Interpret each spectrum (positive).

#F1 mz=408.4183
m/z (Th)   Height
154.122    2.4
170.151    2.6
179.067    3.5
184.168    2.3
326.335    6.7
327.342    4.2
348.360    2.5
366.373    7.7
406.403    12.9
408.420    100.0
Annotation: Best ion formula, uncertain: C27H54NO+. A better scan would help confirm this. RT 7.2 min.

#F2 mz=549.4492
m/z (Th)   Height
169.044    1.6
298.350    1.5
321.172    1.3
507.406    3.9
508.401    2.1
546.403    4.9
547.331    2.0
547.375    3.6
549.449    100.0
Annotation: Best ion formula, uncertain: C32H62NaO5+. Another ion of the same compound would help confirm this. RT 7.1 min.

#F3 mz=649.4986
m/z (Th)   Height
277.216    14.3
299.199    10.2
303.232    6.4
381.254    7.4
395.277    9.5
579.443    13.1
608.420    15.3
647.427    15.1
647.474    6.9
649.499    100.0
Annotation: Best ion formula, uncertain: C46H65O2+. A better scan would help confirm this. RT 7.2 min.

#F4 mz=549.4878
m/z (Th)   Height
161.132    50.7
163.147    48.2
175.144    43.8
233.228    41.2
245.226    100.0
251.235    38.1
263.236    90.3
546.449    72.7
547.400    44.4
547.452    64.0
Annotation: Ion formula C35H65O4+; adduct and structure open. RT 6.9 min.

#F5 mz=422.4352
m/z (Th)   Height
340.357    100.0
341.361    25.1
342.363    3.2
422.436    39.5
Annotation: [M+H]+ of C28H55NO; probably N-cyclohexyldocosanamide, CCCCCCCCCCCCCCCCCCCCCC(=O)NC1CCCCC1 or a near isomer. Likely class: Fatty Acyls. Estimated probability 0.74. RT 7.5 min.
Annotated peaks: m/z 422.436 C28H56NO+ (precursor); m/z 340.357 C22H46NO+ (C6H10 lost)
Possible structures for C28H55NO [M+H]+ (probability): N-cyclohexyldocosanamide, CCCCCCCCCCCCCCCCCCCCCC(=O)NC1CCCCC1, p=74%; other, p=26%

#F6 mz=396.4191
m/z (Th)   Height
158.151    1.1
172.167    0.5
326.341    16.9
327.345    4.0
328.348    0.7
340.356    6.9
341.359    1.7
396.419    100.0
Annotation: C26H54NO+; most likely C26H53NO as [M+H]+. No structure assigned. Likely class: Fatty Acyls. Estimated probability 0.93. RT 7.1 min.
Annotated peaks: m/z 396.419 C26H54NO+ (precursor); m/z 340.356 C22H46NO+ (C4H8 lost); m/z 326.341 C21H44NO+ (C5H10 lost)
Possible structures for C26H53NO [M+H]+ (probability): amylamine-C21:0, CCCCCCCCCCCCCCCCCCCCC(=O)NCCCCC, p=20%; CCCCCCCCCCCCCCCCCCCCC(=O)NCCC(C)C (in silico), p=5%; N-decylhexadecanamide, CCCCCCCCCCCCCCCC(=O)NCCCCCCCCCC, p=3%; other, p=72%

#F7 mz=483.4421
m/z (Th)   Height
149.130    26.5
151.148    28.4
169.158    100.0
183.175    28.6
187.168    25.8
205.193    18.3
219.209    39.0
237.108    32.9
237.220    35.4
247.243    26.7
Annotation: Best ion formula, uncertain: C30H59O4+. A better scan would help confirm this. RT 7.7 min.

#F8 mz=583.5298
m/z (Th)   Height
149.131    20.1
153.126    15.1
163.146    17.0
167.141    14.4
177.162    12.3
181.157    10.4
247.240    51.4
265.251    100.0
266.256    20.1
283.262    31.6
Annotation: C36H71O5+; most likely C36H70O5 as [M+H]+. No structure assigned. Likely class: Fatty Acyls. A better scan would help confirm this. Estimated probability 0.89. RT 7.0 min.
Annotated peaks: m/z 283.262 C18H35O2+; m/z 265.251 C18H33O+; m/z 247.240 C18H31+
Possible structures for C36H70O5 [M+H]+ (probability): 12-(12-hydroxyoctadecanoyloxy)octadecanoic acid, CCCCCCC(O)CCCCCCCCCCC(=O)OC(CCCCCC)CCCCCCCCCCC(=O)O, p=22%; 2-(12-hydroxyoctadecanoyloxy)octadecanoic acid, CCCCCCCCCCCCCCCCC(OC(=O)CCCCCCCCCCC(O)CCCCCC)C(=O)O, p=6%; 12-(7-hydroxyoctadecanoyloxy)octadecanoic acid, CCCCCCCCCCCC(O)CCCCCC(=O)OC(CCCCCC)CCCCCCCCCCC(=O)O, p=5%; 2-(18-hydroxyoctadecanoyloxy)octadecanoic acid, CCCCCCCCCCCCCCCCC(OC(=O)CCCCCCCCCCCCCCCCCO)C(=O)O, p=3%; other, p=64%

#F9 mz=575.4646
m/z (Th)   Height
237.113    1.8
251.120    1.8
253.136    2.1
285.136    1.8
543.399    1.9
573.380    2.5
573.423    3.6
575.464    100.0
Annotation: Best ion formula, uncertain: C34H64NaO5+. Another ion of the same compound would help confirm this. RT 6.2 min.

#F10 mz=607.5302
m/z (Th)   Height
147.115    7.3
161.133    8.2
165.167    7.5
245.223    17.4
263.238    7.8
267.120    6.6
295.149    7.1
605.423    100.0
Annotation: Best ion formula, uncertain: C38H71O5+. RT 7.4 min.

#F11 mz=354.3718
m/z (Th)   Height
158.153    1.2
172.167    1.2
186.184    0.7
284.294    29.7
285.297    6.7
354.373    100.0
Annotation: C23H48NO+; most likely C23H47NO as [M+H]+. No structure assigned. Estimated probability 1.00. RT 6.2 min.
Annotated peaks: m/z 354.373 C23H48NO+ (precursor); m/z 284.294 C18H38NO+ (C5H10 lost)
Possible structures for C23H47NO [M+H]+ (probability): amylamine-C18:0, CCCCCCCCCCCCCCCCCC(=O)NCCCCC, p=30%; N-(3-methylbutyl)octadecanamide, CCCCCCCCCCCCCCCCCC(=O)NCCC(C)C, p=14%; CCCCCNC(=O)CCCCCCCCCCCCCCC(C)C (in silico), p=5%; CCCCCCCCCCCCCCCCCC(=O)NCC(C)CC (in silico), p=4%; other, p=47%

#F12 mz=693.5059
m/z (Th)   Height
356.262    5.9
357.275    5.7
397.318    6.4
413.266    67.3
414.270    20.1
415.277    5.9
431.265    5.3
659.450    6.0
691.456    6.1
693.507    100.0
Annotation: Tentatively cholic acid-C18:2, CCCCCC=CCC=CCCCCCCCC(=O)OC1CCC2(C)C(C1)CC(O)C1C2CC(O)C2(C)C(C(C)CCC(=O)O)CCC12 or a related isomer (C42H70O6, [M+Na]+). Likely class: Steroids and steroid derivatives. A better scan would help confirm this. Estimated probability 0.51. RT 6.2 min.
Annotated peaks: m/z 693.507 C42H70NaO6+ (precursor); m/z 357.275 C22H38NaO2+
Possible structures for C42H70O6 [M+Na]+ (probability): cholic acid-C18:2, CCCCCC=CCC=CCCCCCCCC(=O)OC1CCC2(C)C(C1)CC(O)C1C2CC(O)C2(C)C(C(C)CCC(=O)O)CCC12, p=51%; other, p=49%

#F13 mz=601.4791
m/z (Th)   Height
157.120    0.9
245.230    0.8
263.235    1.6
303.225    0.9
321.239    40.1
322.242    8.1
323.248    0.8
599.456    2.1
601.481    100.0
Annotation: C36H66NaO5+; most likely C36H66O5 as [M+Na]+. No structure assigned. Estimated probability 0.74. RT 6.4 min.
Annotated peaks: m/z 601.481 C36H66NaO5+ (precursor); m/z 321.239 C18H34NaO3+
Possible structures for C36H66O5 [M+Na]+ (probability): CCCCCCC(O)CC=CCCCCCCCC(=O)OC(=O)CCCCCCCC=CCC(O)CCCCCC, p=7%; 12-[(12R)-12-hydroxyoctadec-9-enoyl]oxyoctadec-2-enoic acid, CCCCCCC(O)CC=CCCCCCCCC(=O)OC(CCCCCC)CCCCCCCCC=CC(=O)O, p=6%; other, p=87%

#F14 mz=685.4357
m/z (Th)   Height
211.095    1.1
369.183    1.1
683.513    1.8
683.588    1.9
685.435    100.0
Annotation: Best ion formula, uncertain: C42H63NaO4P+. Another ion of the same compound would help confirm this. RT 7.8 min.

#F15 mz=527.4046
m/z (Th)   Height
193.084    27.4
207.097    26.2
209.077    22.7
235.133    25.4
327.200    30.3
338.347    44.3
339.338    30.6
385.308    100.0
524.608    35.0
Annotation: Best ion formula, uncertain: C29H55N2O6+. A better scan would help confirm this. Estimated probability 0.72. RT 7.7 min.
Annotated peaks: m/z 385.308 C26H41O2+ (C3H14N2O4 lost); m/z 235.133 C14H19O3+; m/z 209.077 C6H13N2O6+; m/z 207.097 C7H15N2O5+

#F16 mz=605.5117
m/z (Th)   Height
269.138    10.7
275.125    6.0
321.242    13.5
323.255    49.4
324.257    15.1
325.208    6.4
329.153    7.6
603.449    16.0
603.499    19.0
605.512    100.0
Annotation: Ion formula C36H70NaO5+; adduct and structure open. Another ion of the same compound would help confirm this. RT 7.0 min.

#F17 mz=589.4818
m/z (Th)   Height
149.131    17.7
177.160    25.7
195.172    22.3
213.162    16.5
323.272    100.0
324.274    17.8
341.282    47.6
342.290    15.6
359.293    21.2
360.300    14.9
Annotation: Best ion formula, uncertain: C37H65O5+. Estimated probability 0.54. RT 6.4 min.
Annotated peaks: m/z 360.300 C24H40O2+•; m/z 359.293 C24H39O2+; m/z 342.290 C24H38O+•; m/z 341.282 C24H37O+; m/z 323.272 C24H35+; m/z 149.131 C11H17+

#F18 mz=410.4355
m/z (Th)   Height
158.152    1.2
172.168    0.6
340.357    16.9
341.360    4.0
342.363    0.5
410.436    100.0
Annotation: C27H56NO+; most likely C27H55NO as [M+H]+. No structure assigned. Estimated probability 0.89. RT 7.4 min.
Annotated peaks: m/z 410.436 C27H56NO+ (precursor); m/z 340.357 C22H46NO+ (C5H10 lost)
Possible structures for C27H55NO [M+H]+ (probability): N-[(2R)-2-methylbutyl]docosanamide, CCCCCCCCCCCCCCCCCCCCCC(=O)NCC(C)CC, p=14%; N-pentyldocosanamide, CCCCCCCCCCCCCCCCCCCCCC(=O)NCCCCC, p=8%; CCCCCCCCCCCCCCCCCCCCCC(=O)NCCC(C)C (in silico), p=4%; other, p=74%

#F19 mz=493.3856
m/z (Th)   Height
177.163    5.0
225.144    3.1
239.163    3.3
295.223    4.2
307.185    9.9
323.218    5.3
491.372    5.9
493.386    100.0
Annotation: Best ion formula, uncertain: C28H54NaO5+. Another ion of the same compound would help confirm this. RT 6.2 min.

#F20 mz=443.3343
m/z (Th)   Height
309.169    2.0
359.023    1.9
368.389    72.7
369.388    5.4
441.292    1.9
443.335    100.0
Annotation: Reads as siloxane background ion. A better scan would help confirm this. Estimated probability 0.93. RT 7.3 min.

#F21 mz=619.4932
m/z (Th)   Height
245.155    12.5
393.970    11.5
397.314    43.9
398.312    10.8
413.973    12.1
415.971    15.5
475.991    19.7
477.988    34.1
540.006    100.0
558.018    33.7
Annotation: Best ion formula, uncertain: C38H67O6+. Another ion of the same compound would help confirm this. Some main peaks are unassigned, so the spectrum may be mixed. RT 6.2 min.

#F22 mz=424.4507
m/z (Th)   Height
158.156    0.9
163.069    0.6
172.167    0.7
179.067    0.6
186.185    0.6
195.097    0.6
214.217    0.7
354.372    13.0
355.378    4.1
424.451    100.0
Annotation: Best ion formula, uncertain: C28H58NO+. A better scan would help confirm this. Estimated probability 0.73. RT 7.7 min.
Annotated peaks: m/z 424.451 C28H58NO+ (precursor); m/z 354.372 C23H48NO+ (C5H10 lost); m/z 214.217 C13H28NO+; m/z 186.185 C11H24NO+

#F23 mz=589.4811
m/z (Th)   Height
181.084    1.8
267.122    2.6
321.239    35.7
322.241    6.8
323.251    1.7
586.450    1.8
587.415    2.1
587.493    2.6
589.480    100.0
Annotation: Best ion formula, uncertain: C35H66NaO5+. Estimated probability 0.71. RT 6.9 min.
Annotated peaks: m/z 589.480 C35H66NaO5+ (precursor); m/z 321.239 C18H34NaO3+; m/z 181.084 C8H14NaO3+

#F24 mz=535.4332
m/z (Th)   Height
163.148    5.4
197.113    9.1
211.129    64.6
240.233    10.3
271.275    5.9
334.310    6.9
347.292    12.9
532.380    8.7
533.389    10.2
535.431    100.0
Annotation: C31H60NaO5+; most likely C31H60O5 as [M+Na]+. No structure assigned. Another ion of the same compound would help confirm this. Estimated probability 0.70. RT 6.8 min.
Annotated peaks: m/z 535.431 C31H60NaO5+ (precursor); m/z 347.292 C21H40NaO2+ (C10H20O3 lost); m/z 211.129 C10H20NaO3+; m/z 163.148 C12H19+

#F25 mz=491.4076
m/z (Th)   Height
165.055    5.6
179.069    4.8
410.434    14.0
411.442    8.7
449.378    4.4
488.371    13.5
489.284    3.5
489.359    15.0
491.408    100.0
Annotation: Ion formula C29H56NaO4+; adduct and structure open. Another ion of the same compound would help confirm this. RT 7.5 min.

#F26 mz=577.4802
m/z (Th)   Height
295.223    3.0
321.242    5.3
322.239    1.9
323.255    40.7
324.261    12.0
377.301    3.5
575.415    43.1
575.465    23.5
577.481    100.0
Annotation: Best ion formula, uncertain: C36H65O5+. A better scan would help confirm this. RT 6.9 min.

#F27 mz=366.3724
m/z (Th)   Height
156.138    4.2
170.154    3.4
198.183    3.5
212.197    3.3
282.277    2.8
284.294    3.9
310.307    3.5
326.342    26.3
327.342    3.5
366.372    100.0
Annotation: Tentatively N-pentylnonadec-9-enamide, CCCCCCCCCC=CCCCCCCCC(=O)NCCCCC or a related isomer (C24H47NO, [M+H]+). Estimated probability 0.51. RT 6.6 min.
Annotated peaks: m/z 366.372 C24H48NO+ (precursor); m/z 326.342 C21H44NO+ (C3H4 lost); m/z 284.294 C18H38NO+ (C6H10 lost); m/z 170.154 C10H20NO+ (C14H28 lost); m/z 156.138 C9H18NO+

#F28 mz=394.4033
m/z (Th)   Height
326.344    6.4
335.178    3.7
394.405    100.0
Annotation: Best ion formula, uncertain: C26H52NO+. A better scan would help confirm this. RT 7.0 min.

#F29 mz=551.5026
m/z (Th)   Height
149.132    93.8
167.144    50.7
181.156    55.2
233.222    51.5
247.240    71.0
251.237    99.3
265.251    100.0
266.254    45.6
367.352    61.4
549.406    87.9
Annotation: Ion formula C35H67O4+; adduct and structure open. RT 7.2 min.

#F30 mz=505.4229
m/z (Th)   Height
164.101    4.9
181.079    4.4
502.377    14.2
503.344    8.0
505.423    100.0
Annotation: Best ion formula, uncertain: C30H58NaO4+. A better scan would help confirm this. RT 7.7 min.

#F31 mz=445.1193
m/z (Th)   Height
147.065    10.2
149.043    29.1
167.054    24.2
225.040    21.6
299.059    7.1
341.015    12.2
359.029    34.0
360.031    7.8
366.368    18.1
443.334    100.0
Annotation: Probably not a sample metabolite as such: magnesium adduct ion, MgC18H21N4O8+. Estimated probability 0.95. RT 6.6 min.

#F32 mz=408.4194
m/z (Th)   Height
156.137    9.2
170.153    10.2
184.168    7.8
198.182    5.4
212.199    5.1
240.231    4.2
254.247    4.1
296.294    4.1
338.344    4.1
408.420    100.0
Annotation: Tentatively CCCCCCCCC=CCCCCCCCCCCCC(=O)NCCCCC or a related isomer (C27H53NO, [M+H]+). Likely class: Fatty Acyls. Estimated probability 0.55. RT 6.8 min.
Annotated peaks: m/z 408.420 C27H54NO+ (precursor); m/z 296.294 C19H38NO+ (C8H16 lost); m/z 254.247 C16H32NO+ (C11H22 lost); m/z 240.231 C15H30NO+ (C12H24 lost); m/z 184.168 C11H22NO+; m/z 170.153 C10H20NO+
Possible structures for C27H53NO [M+H]+ (probability): CCCCCCCCC=CCCCCCCCCCCCC(=O)NCCCCC, p=55%; other, p=45%

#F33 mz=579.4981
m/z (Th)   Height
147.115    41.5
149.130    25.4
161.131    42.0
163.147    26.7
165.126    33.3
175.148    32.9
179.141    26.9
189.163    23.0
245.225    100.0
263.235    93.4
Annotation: C36H67O5+; most likely C36H66O5 as [M+H]+. No structure assigned. A better scan would help confirm this. Estimated probability 0.71. RT 6.4 min.
Annotated peaks: m/z 263.235 C18H31O+; m/z 245.225 C18H29+; m/z 189.163 C14H21+; m/z 175.148 C13H19+

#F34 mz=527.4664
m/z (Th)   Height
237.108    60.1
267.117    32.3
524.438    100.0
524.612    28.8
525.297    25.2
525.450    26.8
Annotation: Best ion formula, uncertain: C32H63O5+. A better scan would help confirm this. Some main peaks are unassigned, so the spectrum may be mixed. RT 7.2 min.

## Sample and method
Mass spectrometer: maXis
Preparation in this study: Chemically synthesized acyl ester mixtures; LC-MS/MS on Bruker maXis HD Q-ToF, Kinetex polar C18 column, water/acetonitrile with 0.1% formic acid gradient, positive mode.
Material: synthetic acyl ester mixture with fatty acid C22:0
Method: LC-MS/MS, maXis Q-ToF, positive mode
Run type: standard
Title: Synthetic mixtures of acyl esters
Tags: acyl esters, lipid
